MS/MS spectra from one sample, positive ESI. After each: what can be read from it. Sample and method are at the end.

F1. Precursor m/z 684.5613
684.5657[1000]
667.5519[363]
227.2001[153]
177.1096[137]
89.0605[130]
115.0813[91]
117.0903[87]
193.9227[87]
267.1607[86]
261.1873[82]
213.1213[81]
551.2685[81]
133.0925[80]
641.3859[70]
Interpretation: Tentative composition C36H78NO10+. A better scan would help confirm this. Elutes at 498 s.

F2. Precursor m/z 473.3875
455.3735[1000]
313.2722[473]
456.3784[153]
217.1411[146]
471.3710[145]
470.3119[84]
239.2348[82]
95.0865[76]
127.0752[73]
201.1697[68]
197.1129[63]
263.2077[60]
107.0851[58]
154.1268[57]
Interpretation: Fragments with one fitting formula: 107.0851 C8H11+, 95.0865 C7H11+. Elutes at 465 s.

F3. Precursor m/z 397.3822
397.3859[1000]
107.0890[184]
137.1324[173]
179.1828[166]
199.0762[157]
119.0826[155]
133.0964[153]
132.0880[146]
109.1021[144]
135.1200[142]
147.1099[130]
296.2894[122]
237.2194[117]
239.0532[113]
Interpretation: Fragments with one fitting formula: 137.1324 C10H17+, 133.0964 C5H13N2O2+, 109.1021 C8H13+. Elutes at 489 s.

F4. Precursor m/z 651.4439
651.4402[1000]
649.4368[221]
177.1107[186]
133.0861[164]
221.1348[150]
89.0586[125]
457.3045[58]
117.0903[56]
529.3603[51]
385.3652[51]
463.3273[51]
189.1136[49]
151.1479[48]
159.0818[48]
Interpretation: Tentative composition C35H64NaO9+. This ion alone may not settle the call. Elutes at 481 s.

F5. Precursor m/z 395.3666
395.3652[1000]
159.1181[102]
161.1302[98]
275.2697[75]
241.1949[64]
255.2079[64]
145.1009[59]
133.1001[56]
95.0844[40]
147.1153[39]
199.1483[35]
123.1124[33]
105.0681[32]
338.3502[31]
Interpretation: Composition C29H47+; not identified further. Elutes at 497 s.

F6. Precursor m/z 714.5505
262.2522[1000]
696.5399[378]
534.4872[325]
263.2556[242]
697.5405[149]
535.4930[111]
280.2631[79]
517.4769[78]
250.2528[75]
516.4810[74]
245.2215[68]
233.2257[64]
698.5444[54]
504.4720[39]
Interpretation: A weak lead: HexCer 34:2;O3, C40H75NO9, [M+H]+. Elutes at 500 s.
Peaks: 696.5399 C40H74NO8+ (loss of H2O) | 534.4872 C34H64NO3+ (loss of C6H12O6) | 517.4769 C38H61+ (loss of C2H15NO9) | 280.2631 C18H34NO+ | 262.2522 C18H32N+ | 250.2528 C17H32N+ | 233.2257 C17H29+

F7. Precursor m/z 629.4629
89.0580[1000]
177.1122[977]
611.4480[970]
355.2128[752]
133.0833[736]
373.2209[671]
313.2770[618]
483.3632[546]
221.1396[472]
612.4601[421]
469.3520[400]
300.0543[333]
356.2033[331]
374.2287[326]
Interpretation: Tentative composition C35H65O9+. Elutes at 482 s.
Peaks: 612.4601 C35H64O8+• | 611.4480 C35H63O8+ (loss of H2O) | 483.3632 C28H51O6+ (loss of C7H14O3) | 469.3520 C27H49O6+ (loss of C8H16O3) | 373.2209 C19H33O7+ | 355.2128 C19H31O6+
Structure candidates for C35H64O9 [M+H]+, most likely first: CCCCCCCCCCCCCOCCOCCOCCOCCOCCOCCOCCOCCOc1ccccc1: 0.14 | not listed: 0.86

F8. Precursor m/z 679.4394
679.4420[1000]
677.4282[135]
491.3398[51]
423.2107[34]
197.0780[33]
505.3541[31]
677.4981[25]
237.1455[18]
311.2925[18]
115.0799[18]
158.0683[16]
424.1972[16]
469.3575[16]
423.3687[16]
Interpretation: Composition C36H64NaO10+; not identified further. A better scan would help confirm this. Elutes at 477 s.

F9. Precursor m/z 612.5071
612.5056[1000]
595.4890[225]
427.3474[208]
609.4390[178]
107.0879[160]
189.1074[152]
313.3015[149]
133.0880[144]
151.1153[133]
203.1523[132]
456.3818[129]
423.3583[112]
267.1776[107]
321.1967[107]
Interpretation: Tentative composition C32H70NO9+. A better scan would help confirm this. Elutes at 466 s.

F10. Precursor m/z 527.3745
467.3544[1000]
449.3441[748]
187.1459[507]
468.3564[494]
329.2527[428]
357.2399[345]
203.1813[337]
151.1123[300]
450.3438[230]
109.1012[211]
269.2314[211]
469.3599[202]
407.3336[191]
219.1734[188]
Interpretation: Composition C33H51O5+; not identified further. A better scan would help confirm this. Elutes at 467 s.

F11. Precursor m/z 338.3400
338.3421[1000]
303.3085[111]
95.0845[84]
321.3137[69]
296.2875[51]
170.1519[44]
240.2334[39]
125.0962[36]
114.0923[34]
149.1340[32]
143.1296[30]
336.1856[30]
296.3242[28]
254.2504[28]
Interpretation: Tentative composition C22H44NO+. Elutes at 496 s.

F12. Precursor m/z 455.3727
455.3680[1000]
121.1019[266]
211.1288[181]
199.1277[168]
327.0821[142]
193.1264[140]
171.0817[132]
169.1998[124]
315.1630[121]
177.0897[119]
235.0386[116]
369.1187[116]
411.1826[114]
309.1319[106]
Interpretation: Fragments with one fitting formula: 121.1019 C9H13+. Elutes at 464 s.

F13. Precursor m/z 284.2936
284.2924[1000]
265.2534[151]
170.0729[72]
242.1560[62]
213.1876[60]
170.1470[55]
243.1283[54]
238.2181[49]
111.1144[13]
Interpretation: Tentative composition C18H38NO+. Elutes at 462 s.

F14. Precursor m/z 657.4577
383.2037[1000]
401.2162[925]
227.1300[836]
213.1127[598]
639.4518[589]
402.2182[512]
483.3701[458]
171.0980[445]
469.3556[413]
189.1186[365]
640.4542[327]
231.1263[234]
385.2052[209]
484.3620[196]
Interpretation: Composition C36H65O10+; not identified further. A better scan would help confirm this. Elutes at 478 s.

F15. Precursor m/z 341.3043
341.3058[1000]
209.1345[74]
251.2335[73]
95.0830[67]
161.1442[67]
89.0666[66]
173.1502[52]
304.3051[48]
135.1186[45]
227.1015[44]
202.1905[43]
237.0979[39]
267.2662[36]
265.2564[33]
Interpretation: Tentative composition C21H41O3+. A better scan would help confirm this. Elutes at 462 s.

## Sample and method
Organism: Homo sapiens
MS platform: maXis
Preparation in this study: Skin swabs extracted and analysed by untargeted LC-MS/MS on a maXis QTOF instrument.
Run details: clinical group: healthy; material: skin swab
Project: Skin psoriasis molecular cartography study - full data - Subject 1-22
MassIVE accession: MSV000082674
